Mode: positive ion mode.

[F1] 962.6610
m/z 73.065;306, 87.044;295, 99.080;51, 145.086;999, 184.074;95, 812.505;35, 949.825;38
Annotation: Small ions: 145.086 C7H13O3+, 99.080 C6H11O+, 87.044 C4H7O2+, 73.065 C4H9O+. Observed at 20.9 min.

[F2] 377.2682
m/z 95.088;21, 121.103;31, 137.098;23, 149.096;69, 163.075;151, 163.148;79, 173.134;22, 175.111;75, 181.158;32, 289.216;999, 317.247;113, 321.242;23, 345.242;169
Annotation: Ion C23H37O4+, likely [M+H]+ of C23H36O4; structure open. Confidence 0.84. Observed at 21.2 min.
Assigned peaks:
- 345.242: C22H33O3+
- 317.247: C21H33O2+
- 289.216: C19H29O2+
- 175.111: C12H15O+
- 163.148: C12H19+
- 163.075: C10H11O2+
- 149.096: C10H13O+

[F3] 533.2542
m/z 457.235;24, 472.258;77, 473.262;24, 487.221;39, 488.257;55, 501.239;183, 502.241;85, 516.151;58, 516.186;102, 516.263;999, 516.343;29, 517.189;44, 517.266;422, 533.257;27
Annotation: Ion formula probably C33H33N4O3+. This scan alone may not settle the call. Much of the strong signal is not assigned to this ion. Observed at 21.3 min.

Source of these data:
Source given for the study: environmental samples
Mass spectrometer: Q Exactive
Preparation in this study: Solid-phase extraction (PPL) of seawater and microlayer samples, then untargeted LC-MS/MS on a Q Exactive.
Setting: seaspray mesocosm
Material: total organic matter
Extract: solid-phase extraction (PPL)
Data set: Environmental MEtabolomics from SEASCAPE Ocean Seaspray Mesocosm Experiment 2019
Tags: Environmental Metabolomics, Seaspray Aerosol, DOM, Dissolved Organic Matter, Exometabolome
